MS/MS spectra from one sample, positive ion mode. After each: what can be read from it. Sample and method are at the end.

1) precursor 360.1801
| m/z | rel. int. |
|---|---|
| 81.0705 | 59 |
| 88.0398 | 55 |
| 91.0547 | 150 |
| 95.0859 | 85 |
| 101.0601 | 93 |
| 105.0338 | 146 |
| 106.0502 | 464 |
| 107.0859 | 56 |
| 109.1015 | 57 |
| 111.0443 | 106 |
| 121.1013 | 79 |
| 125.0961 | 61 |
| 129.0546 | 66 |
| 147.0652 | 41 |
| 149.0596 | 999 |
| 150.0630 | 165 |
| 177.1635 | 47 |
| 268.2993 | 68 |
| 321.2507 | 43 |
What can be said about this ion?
Ion formula probably C20H26NO5+. A better scan would help confirm this. Eluted at 5.1 min.
Annotated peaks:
177.1635 = C13H21+
149.0596 = C9H9O2+
147.0652 = C6H11O4+
129.0546 = C6H9O3+
125.0961 = C8H13O+
121.1013 = C9H13+
111.0443 = C6H7O2+
109.1015 = C8H13+
107.0859 = C8H11+
105.0338 = C7H5O+
101.0601 = C5H9O2+
95.0859 = C7H11+
91.0547 = C7H7+
81.0705 = C6H9+

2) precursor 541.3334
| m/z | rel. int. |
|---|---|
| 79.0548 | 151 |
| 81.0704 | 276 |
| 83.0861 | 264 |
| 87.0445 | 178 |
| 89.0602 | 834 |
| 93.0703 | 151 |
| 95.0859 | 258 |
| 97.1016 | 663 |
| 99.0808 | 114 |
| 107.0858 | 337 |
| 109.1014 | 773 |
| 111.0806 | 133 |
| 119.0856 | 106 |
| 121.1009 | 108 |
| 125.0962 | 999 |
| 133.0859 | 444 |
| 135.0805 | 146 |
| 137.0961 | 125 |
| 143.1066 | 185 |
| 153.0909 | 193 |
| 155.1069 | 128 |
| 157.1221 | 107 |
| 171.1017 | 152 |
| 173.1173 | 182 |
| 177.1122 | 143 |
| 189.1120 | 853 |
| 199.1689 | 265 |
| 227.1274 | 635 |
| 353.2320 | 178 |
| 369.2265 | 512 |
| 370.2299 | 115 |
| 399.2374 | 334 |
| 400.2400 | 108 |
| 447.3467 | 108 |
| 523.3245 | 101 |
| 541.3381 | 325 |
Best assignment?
Ion formula probably C27H50NaO9+. The call may need more than this one scan. Eluted at 5.1 min.
Annotated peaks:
541.3381 = precursor
523.3245 = C27H48NaO8+ loss of H2O
353.2320 = C20H33O5+
227.1274 = C12H19O4+
199.1689 = C12H23O2+
189.1120 = C9H17O4+
177.1122 = C8H17O4+
173.1173 = C9H17O3+
171.1017 = C9H15O3+
157.1221 = C9H17O2+
155.1069 = C9H15O2+
153.0909 = C9H13O2+
143.1066 = C8H15O2+
137.0961 = C9H13O+
135.0805 = C9H11O+
125.0962 = C8H13O+
121.1009 = C9H13+
119.0856 = C9H11+
111.0806 = C7H11O+
109.1014 = C8H13+
107.0858 = C8H11+
99.0808 = C6H11O+
97.1016 = C7H13+
95.0859 = C7H11+
93.0703 = C7H9+
89.0602 = C4H9O2+
87.0445 = C4H7O2+
83.0861 = C6H11+
81.0704 = C6H9+
79.0548 = C6H7+
Ranked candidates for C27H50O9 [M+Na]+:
CCCCCCCCC(CC(=O)O)OC(=O)CC(CCCCCCC)OC1OC(C)C(O)C(O)C1O (in silico) 9%
CCCCCCCC(CC(=O)OC)OC(=O)CC(CCCCCCC)OC1OC(C)C(O)C(O)C1O (in silico) 3%
none of these 88%

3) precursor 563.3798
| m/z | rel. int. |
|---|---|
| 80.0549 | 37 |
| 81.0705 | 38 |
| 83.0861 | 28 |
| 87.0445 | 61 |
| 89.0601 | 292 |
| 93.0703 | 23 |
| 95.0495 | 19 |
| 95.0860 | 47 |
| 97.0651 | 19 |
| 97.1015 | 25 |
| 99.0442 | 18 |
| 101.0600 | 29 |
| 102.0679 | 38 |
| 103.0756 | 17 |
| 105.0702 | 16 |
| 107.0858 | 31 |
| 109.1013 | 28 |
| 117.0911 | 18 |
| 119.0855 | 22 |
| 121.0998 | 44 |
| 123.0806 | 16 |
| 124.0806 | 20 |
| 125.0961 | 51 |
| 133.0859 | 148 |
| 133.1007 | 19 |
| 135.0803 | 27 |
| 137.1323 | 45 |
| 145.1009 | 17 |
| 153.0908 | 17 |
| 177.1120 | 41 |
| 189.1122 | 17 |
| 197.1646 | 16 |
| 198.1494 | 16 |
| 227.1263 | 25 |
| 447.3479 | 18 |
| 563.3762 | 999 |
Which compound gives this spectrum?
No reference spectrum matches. Formula candidates: C29H55O10+ (score 0.22, explains 87%); C30H51N4O6+ (score 0.14, explains 91%). Small ions: 145.1009 C11H13+, 137.1323 C10H17+, 135.0803 C9H11O+, 125.0961 C8H13O+, 123.0806 C8H11O+, 119.0855 C9H11+, 117.0911 C6H13O2+, 109.1013 C8H13+, 107.0858 C8H11+, 105.0702 C8H9+, 103.0756 C5H11O2+, 101.0600 C5H9O2+, 99.0442 C5H7O2+, 97.1015 C7H13+, 97.0651 C6H9O+, 95.0860 C7H11+, 95.0495 C6H7O+, 93.0703 C7H9+, 89.0601 C4H9O2+, 87.0445 C4H7O2+, 83.0861 C6H11+, 81.0705 C6H9+. Commonly read as 89.0601 (polyethylene glycol unit), though other structures fit. Eluted at 5.1 min.

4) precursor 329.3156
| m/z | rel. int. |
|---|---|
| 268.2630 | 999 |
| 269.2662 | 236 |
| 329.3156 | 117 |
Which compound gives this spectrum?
[M+H]+ of C19H40N2O2; probably N,N-dimethyl-3-(tetradecanoylamino)propan-1-amine oxide, CCCCCCCCCCCCCC(=O)NCCC[N+](C)(C)[O-] or a near isomer. Eluted at 5.1 min.
Annotated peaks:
329.3156 = precursor
268.2630 = C17H34NO+ loss of C2H7NO
Ranked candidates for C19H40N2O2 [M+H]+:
N,N-dimethyl-3-(tetradecanoylamino)propan-1-amine oxide, CCCCCCCCCCCCCC(=O)NCCC[N+](C)(C)[O-] 72%
none of these 28%

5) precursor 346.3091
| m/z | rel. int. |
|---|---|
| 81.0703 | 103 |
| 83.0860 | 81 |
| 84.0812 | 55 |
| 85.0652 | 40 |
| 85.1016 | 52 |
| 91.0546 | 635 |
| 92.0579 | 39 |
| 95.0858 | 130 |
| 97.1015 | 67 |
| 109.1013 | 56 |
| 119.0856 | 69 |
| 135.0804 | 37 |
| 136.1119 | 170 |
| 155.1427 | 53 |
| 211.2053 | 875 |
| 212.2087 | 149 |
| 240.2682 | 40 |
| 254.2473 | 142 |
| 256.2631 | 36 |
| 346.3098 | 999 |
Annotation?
Likely formula C23H40NO ([M]+, ion C23H40NO+). Eluted at 5.0 min.
Annotated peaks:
346.3098 = precursor
256.2631 = C16H34NO+ loss of C7H6
254.2473 = C16H32NO+ loss of C7H8
240.2682 = C16H34N+
211.2053 = C14H27O+
155.1427 = C10H19O+
136.1119 = C9H14N+
135.0804 = C9H11O+
119.0856 = C9H11+
109.1013 = C8H13+
97.1015 = C7H13+
95.0858 = C7H11+
91.0546 = C7H7+
85.1016 = C6H13+
85.0652 = C5H9O+
84.0812 = C5H10N+
83.0860 = C6H11+
81.0703 = C6H9+
Ranked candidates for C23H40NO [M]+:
CCCCCCCCCC(=O)CCCC[N+](C)(C)Cc1ccccc1 (in silico) 19%
none of these 81%

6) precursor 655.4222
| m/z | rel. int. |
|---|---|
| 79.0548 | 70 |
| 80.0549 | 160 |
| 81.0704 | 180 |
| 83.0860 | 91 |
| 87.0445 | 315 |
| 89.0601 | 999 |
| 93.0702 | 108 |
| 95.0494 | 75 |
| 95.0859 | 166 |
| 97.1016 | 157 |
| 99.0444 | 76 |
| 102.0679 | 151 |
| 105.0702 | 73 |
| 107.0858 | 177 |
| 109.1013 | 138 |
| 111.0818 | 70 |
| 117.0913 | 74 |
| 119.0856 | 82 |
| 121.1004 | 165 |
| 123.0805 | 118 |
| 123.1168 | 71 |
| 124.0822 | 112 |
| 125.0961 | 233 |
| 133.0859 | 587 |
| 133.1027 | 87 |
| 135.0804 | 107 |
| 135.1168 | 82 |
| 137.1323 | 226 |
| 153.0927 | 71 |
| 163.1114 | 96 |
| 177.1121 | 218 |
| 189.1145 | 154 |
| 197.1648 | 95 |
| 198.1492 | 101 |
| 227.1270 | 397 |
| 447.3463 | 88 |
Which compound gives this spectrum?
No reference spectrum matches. Formula: undetermined. Small ions: 137.1323 C10H17+, 135.1168 C10H15+, 135.0804 C9H11O+, 125.0961 C8H13O+, 123.1168 C9H15+, 123.0805 C8H11O+, 119.0856 C9H11+, 117.0913 C6H13O2+, 109.1013 C8H13+, 107.0858 C8H11+, 105.0702 C8H9+, 99.0444 C5H7O2+, 97.1016 C7H13+, 95.0859 C7H11+, 95.0494 C6H7O+, 93.0702 C7H9+, 89.0601 C4H9O2+, 87.0445 C4H7O2+, 83.0860 C6H11+, 81.0704 C6H9+, 79.0548 C6H7+. Commonly read as 89.0601 (polyethylene glycol unit), though other structures fit. Eluted at 5.0 min.

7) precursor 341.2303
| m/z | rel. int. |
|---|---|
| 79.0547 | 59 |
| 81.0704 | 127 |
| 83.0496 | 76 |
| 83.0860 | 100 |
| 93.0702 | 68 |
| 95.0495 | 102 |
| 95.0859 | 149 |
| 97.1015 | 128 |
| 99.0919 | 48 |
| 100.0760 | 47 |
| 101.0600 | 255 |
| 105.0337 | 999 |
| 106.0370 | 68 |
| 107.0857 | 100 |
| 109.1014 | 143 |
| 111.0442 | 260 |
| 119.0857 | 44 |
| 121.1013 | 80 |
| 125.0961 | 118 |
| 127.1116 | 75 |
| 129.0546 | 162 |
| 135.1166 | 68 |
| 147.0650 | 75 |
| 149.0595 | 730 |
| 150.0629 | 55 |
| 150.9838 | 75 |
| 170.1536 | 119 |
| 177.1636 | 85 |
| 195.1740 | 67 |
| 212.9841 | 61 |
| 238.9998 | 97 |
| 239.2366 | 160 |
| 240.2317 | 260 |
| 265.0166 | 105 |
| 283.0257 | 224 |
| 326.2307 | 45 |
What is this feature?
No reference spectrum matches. Formula: undetermined. Small ions: 135.1166 C10H15+, 129.0546 C6H9O3+, 127.1116 C8H15O+, 125.0961 C8H13O+, 121.1013 C9H13+, 111.0442 C6H7O2+, 109.1014 C8H13+, 107.0857 C8H11+, 101.0600 C5H9O2+, 97.1015 C7H13+, 95.0859 C7H11+, 95.0495 C6H7O+, 93.0702 C7H9+, 83.0860 C6H11+, 83.0496 C5H7O+, 81.0704 C6H9+, 79.0547 C6H7+. Eluted at 5.0 min.

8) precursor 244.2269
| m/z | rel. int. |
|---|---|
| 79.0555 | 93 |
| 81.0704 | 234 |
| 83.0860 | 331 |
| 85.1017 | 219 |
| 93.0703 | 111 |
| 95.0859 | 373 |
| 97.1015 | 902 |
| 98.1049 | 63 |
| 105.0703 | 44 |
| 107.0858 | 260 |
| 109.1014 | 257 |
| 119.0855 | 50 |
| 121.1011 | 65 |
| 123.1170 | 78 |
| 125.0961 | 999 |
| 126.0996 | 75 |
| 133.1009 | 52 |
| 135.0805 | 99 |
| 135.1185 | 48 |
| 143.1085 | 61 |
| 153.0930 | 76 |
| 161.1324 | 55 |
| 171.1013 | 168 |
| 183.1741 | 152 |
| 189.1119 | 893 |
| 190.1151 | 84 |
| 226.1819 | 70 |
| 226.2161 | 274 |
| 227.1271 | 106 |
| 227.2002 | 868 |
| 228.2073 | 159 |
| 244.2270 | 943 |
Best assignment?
Tentatively N-lauroylethanolamine, CCCCCCCCCCCC(=O)NCCO or a related isomer (C14H29NO2, [M+H]+). Eluted at 5.0 min.
Annotated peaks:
244.2270 = precursor
227.2002 = C14H27O2+ loss of NH3
226.2161 = C14H28NO+ loss of H2O
183.1741 = C12H23O+ loss of C2H7NO
125.0961 = C8H13O+
123.1170 = C9H15+
121.1011 = C9H13+
119.0855 = C9H11+
109.1014 = C8H13+
107.0858 = C8H11+
105.0703 = C8H9+
97.1015 = C7H13+
95.0859 = C7H11+
93.0703 = C7H9+
85.1017 = C6H13+
83.0860 = C6H11+
81.0704 = C6H9+

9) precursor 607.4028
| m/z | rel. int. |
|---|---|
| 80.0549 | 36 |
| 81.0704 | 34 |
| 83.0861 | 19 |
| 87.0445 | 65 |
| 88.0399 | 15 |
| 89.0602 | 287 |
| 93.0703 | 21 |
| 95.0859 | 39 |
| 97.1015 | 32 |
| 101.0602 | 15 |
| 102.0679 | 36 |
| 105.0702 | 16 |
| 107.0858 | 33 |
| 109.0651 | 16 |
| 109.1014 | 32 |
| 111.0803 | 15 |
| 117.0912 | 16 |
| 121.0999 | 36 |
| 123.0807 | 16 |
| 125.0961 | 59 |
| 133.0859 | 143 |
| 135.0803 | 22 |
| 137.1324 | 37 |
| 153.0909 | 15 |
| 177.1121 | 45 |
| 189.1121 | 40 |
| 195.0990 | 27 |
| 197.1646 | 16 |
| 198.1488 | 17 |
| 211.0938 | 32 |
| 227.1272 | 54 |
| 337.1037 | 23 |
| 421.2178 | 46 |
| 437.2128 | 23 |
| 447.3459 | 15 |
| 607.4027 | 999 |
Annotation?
Likely formula C29H60O11 ([M+Na]+, ion C29H60NaO11+). Another ion of the same compound would help confirm this. Eluted at 5.1 min.
Annotated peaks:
607.4027 = precursor
227.1272 = C12H19O4+
189.1121 = C9H17O4+
177.1121 = C8H17O4+
153.0909 = C9H13O2+
137.1324 = C10H17+
135.0803 = C9H11O+
125.0961 = C8H13O+
123.0807 = C8H11O+
117.0912 = C6H13O2+
111.0803 = C7H11O+
109.1014 = C8H13+
109.0651 = C7H9O+
107.0858 = C8H11+
105.0702 = C8H9+
101.0602 = C5H9O2+
97.1015 = C7H13+
95.0859 = C7H11+
93.0703 = C7H9+
89.0602 = C4H9O2+
87.0445 = C4H7O2+
83.0861 = C6H11+
81.0704 = C6H9+

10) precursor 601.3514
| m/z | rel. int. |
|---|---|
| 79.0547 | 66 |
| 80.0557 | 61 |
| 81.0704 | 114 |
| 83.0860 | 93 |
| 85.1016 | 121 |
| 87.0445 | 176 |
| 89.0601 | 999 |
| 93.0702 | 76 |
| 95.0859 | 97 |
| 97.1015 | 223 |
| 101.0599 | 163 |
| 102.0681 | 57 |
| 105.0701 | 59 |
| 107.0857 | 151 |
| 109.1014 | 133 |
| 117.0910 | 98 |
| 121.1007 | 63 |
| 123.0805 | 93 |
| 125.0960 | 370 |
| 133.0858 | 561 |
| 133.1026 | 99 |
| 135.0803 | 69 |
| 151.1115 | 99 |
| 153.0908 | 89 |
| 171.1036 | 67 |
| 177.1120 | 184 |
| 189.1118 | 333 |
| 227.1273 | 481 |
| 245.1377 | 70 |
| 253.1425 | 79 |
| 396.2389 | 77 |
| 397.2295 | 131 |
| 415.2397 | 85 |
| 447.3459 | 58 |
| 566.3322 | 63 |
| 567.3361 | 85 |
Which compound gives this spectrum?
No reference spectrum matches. Formula: undetermined. Small ions: 135.0803 C9H11O+, 125.0960 C8H13O+, 123.0805 C8H11O+, 121.1007 C9H13+, 117.0910 C6H13O2+, 109.1014 C8H13+, 107.0857 C8H11+, 105.0701 C8H9+, 101.0599 C5H9O2+, 97.1015 C7H13+, 95.0859 C7H11+, 93.0702 C7H9+, 89.0601 C4H9O2+, 87.0445 C4H7O2+, 85.1016 C6H13+, 83.0860 C6H11+, 81.0704 C6H9+, 79.0547 C6H7+. Commonly read as 89.0601 (polyethylene glycol unit), though other structures fit. Eluted at 5.0 min.

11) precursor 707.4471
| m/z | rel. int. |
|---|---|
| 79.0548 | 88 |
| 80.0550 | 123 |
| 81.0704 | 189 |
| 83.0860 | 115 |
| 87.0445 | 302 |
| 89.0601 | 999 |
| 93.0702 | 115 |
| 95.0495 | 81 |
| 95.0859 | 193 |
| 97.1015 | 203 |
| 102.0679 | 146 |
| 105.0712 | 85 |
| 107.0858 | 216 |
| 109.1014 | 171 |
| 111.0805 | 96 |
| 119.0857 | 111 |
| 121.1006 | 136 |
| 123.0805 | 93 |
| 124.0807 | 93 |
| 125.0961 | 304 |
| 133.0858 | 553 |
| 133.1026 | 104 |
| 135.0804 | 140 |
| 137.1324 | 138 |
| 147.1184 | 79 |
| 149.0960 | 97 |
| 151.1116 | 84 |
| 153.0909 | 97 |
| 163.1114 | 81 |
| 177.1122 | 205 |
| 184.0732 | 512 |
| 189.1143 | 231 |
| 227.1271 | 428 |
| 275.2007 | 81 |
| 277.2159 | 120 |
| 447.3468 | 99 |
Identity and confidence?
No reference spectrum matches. Formula candidates: C38H63N2O10+ (score 0.18, explains 96%). Small ions: 149.0960 C10H13O+, 137.1324 C10H17+, 135.0804 C9H11O+, 125.0961 C8H13O+, 123.0805 C8H11O+, 121.1006 C9H13+, 119.0857 C9H11+, 111.0805 C7H11O+, 109.1014 C8H13+, 107.0858 C8H11+, 97.1015 C7H13+, 95.0859 C7H11+, 95.0495 C6H7O+, 93.0702 C7H9+, 89.0601 C4H9O2+, 87.0445 C4H7O2+, 83.0860 C6H11+, 81.0704 C6H9+, 79.0548 C6H7+. Commonly read as 89.0601 (polyethylene glycol unit), though other structures fit. Eluted at 5.0 min.

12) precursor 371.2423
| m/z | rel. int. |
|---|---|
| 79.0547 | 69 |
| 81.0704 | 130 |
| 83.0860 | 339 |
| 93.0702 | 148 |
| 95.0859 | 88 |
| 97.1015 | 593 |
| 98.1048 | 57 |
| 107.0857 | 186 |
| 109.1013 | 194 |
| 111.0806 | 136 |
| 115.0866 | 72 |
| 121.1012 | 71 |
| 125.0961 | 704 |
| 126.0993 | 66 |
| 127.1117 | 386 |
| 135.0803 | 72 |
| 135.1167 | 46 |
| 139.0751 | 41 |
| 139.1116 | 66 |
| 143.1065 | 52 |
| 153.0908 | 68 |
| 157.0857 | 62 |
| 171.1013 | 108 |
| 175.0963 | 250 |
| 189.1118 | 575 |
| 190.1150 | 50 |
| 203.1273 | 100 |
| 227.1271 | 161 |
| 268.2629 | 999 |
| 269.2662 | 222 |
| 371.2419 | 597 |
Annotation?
Likely formula C20H34O6 ([M+H]+, ion C20H35O6+). Eluted at 5.1 min.
Annotated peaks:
371.2419 = precursor
227.1271 = C12H19O4+
203.1273 = C10H19O4+
189.1118 = C9H17O4+
175.0963 = C8H15O4+
171.1013 = C9H15O3+
157.0857 = C8H13O3+
153.0908 = C9H13O2+
143.1065 = C8H15O2+
139.1116 = C9H15O+
139.0751 = C8H11O2+
135.1167 = C10H15+
135.0803 = C9H11O+
127.1117 = C8H15O+
125.0961 = C8H13O+
121.1012 = C9H13+
111.0806 = C7H11O+
109.1013 = C8H13+
107.0857 = C8H11+
97.1015 = C7H13+
95.0859 = C7H11+
93.0702 = C7H9+
83.0860 = C6H11+
81.0704 = C6H9+
79.0547 = C6H7+

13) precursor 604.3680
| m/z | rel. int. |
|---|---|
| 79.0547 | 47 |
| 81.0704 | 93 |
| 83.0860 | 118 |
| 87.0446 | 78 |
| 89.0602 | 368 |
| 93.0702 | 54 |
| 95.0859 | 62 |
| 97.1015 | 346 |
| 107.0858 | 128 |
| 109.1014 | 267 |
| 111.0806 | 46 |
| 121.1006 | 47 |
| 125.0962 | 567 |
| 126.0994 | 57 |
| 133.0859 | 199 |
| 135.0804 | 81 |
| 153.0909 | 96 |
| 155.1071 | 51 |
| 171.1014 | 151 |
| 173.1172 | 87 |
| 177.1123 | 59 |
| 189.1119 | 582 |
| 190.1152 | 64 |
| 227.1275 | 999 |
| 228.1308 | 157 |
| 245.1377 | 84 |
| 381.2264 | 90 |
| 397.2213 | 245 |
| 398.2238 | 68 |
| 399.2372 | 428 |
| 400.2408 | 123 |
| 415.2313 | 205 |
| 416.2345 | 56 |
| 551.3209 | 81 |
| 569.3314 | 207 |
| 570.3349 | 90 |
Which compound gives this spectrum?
Ion formula probably C30H54NO11+. Eluted at 5.1 min.
Annotated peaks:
569.3314 = C30H49O10+ loss of H2O + NH3
551.3209 = C30H47O9+ loss of 2 H2O + NH3
415.2313 = C21H35O8+
399.2372 = C21H35O7+
397.2213 = C21H33O7+
381.2264 = C21H33O6+
245.1377 = C12H21O5+
227.1275 = C12H19O4+
189.1119 = C9H17O4+
177.1123 = C8H17O4+
173.1172 = C9H17O3+
171.1014 = C9H15O3+
155.1071 = C9H15O2+
153.0909 = C9H13O2+
135.0804 = C9H11O+
125.0962 = C8H13O+
121.1006 = C9H13+
111.0806 = C7H11O+
109.1014 = C8H13+
107.0858 = C8H11+
97.1015 = C7H13+
95.0859 = C7H11+
93.0702 = C7H9+
89.0602 = C4H9O2+
87.0446 = C4H7O2+
83.0860 = C6H11+
81.0704 = C6H9+
79.0547 = C6H7+

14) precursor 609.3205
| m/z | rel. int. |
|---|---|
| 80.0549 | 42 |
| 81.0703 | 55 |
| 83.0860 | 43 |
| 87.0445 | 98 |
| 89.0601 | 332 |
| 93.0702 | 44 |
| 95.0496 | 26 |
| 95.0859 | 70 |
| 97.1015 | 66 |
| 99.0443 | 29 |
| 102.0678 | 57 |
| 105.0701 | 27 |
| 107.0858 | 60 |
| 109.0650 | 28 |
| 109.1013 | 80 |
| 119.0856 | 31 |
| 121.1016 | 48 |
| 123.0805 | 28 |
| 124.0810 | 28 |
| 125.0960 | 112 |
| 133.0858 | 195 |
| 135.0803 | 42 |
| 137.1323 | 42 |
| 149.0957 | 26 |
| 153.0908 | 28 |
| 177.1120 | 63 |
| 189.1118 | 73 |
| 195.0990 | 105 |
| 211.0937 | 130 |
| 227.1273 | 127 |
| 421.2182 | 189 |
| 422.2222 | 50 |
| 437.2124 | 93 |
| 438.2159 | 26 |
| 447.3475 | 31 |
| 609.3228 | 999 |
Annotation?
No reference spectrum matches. Formula: undetermined. Small ions: 137.1323 C10H17+, 135.0803 C9H11O+, 125.0960 C8H13O+, 123.0805 C8H11O+, 121.1016 C9H13+, 119.0856 C9H11+, 109.1013 C8H13+, 109.0650 C7H9O+, 107.0858 C8H11+, 105.0701 C8H9+, 99.0443 C5H7O2+, 97.1015 C7H13+, 95.0859 C7H11+, 95.0496 C6H7O+, 93.0702 C7H9+, 89.0601 C4H9O2+, 87.0445 C4H7O2+, 83.0860 C6H11+, 81.0703 C6H9+. Commonly read as 89.0601 (polyethylene glycol unit), though other structures fit. Eluted at 5.1 min.

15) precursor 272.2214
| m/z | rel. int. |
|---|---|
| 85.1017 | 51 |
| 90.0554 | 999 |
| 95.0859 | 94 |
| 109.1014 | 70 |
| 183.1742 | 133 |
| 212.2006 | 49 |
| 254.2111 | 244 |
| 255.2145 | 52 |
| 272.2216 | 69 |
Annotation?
[M+H]+ of C15H29NO3; probably 2-(dodecanoylamino)propanoic acid, CCCCCCCCCCCC(=O)NC(C)C(=O)O or a near isomer. Eluted at 5.1 min.
Annotated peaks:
272.2216 = precursor
254.2111 = C15H28NO2+ loss of H2O
212.2006 = C13H26NO+ loss of C2H4O2
183.1742 = C12H23O+ loss of C3H7NO2
109.1014 = C8H13+
95.0859 = C7H11+
90.0554 = C3H8NO2+
85.1017 = C6H13+
Ranked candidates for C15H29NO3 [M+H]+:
2-(dodecanoylamino)propanoic acid, CCCCCCCCCCCC(=O)NC(C)C(=O)O 40%
N-Dodecanoyl-N-methylglycine, CCCCCCCCCCCC(=O)N(C)CC(=O)O 17%
none of these 43%

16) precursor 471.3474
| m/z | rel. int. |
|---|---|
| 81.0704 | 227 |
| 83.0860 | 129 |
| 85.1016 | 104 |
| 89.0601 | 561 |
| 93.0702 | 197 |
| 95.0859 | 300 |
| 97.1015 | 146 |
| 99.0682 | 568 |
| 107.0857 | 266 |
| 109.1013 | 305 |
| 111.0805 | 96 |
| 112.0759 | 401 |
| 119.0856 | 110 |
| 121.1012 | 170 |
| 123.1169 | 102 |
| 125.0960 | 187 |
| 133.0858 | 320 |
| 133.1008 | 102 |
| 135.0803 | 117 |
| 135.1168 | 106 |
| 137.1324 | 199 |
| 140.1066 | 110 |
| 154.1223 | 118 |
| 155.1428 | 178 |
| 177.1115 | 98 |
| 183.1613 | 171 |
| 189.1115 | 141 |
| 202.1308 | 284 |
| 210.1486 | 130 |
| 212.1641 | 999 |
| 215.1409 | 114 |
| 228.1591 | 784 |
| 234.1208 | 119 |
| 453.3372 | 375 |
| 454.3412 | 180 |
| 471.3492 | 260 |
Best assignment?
Likely formula C30H46O4 ([M+H]+, ion C30H47O4+). Eluted at 5.1 min.
Annotated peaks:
471.3492 = precursor
453.3372 = C30H45O3+ loss of H2O
189.1115 = C9H17O4+
155.1428 = C10H19O+
137.1324 = C10H17+
135.1168 = C10H15+
135.0803 = C9H11O+
125.0960 = C8H13O+
123.1169 = C9H15+
121.1012 = C9H13+
119.0856 = C9H11+
111.0805 = C7H11O+
109.1013 = C8H13+
107.0857 = C8H11+
97.1015 = C7H13+
95.0859 = C7H11+
93.0702 = C7H9+
85.1016 = C6H13+
83.0860 = C6H11+
81.0704 = C6H9+

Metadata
Listed for the study as a whole: Homo sapiens, environmental samples
MS platform: Orbitrap (Q-Exactive)
Preparation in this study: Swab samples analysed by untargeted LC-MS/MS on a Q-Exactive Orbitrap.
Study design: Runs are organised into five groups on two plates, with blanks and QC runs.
Material: swab
Repository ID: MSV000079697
